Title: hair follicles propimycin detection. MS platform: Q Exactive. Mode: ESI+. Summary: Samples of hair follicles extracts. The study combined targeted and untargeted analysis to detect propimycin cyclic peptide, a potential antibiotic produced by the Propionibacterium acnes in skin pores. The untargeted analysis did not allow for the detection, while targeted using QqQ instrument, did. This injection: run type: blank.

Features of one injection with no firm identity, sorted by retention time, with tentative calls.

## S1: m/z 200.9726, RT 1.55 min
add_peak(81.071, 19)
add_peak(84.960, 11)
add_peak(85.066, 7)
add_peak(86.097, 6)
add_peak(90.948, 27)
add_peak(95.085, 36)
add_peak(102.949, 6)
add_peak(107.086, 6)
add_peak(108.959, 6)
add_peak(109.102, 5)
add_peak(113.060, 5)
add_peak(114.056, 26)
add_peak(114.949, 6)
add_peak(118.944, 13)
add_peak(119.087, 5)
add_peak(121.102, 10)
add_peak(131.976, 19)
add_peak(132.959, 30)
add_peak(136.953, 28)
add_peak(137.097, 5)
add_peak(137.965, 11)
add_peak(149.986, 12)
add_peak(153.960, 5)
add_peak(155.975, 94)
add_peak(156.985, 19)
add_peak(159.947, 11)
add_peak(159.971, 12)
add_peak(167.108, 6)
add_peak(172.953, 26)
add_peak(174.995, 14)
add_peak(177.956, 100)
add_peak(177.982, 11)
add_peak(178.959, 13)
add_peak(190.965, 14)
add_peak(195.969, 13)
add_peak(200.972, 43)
Reads as inorganic or metal-containing ion. This scan alone may not settle the call. (p = 0.78)

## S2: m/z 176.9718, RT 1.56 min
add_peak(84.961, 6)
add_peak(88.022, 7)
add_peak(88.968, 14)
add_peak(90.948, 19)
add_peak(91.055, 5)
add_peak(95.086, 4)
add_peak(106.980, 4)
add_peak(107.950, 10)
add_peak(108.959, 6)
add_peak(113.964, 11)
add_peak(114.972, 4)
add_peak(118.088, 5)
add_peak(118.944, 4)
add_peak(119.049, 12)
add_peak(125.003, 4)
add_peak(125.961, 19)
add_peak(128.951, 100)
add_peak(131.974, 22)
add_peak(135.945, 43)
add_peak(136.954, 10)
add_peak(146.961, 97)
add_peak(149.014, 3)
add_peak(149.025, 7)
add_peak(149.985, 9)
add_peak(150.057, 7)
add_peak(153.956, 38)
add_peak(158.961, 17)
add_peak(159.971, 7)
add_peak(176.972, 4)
Reads as inorganic or metal-containing ion. (p = 0.80)

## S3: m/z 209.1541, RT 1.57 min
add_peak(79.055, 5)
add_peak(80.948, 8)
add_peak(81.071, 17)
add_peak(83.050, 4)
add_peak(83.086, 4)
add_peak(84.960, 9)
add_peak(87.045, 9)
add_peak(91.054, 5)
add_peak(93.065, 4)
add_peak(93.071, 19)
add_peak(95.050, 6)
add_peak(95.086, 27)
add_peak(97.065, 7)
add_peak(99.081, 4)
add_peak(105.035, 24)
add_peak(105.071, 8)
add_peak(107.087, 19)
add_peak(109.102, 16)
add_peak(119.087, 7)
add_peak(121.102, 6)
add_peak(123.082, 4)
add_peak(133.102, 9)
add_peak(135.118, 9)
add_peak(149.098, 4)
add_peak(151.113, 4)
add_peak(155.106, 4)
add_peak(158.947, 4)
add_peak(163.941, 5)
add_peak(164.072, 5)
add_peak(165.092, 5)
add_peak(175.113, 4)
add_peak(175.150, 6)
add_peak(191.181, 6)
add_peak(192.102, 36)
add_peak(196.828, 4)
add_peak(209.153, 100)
The ion is C13H21O2+. (p = 1.00).
Peak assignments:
79.055: C6H7+
81.071: C6H9+
83.050: C5H7O+
83.086: C6H11+
87.045: C4H7O2+
91.054: C7H7+
93.071: C7H9+
95.050: C6H7O+
95.086: C7H11+
97.065: C6H9O+
99.081: C6H11O+
105.035: C7H5O+
105.071: C8H9+
107.087: C8H11+
109.102: C8H13+
119.087: C9H11+ (C4H10O2 lost)
121.102: C9H13+ (C4H8O2 lost)
123.082: C8H11O+ (C5H10O lost)
133.102: C10H13+ (C3H8O2 lost)
135.118: C10H15+ (C3H6O2 lost)
155.106: C9H15O2+ (C4H6 lost)
165.092: C10H13O2+ (C3H8 lost)
175.113: C12H15O+ (CH6O lost)
209.153: C13H21O2+ precursor
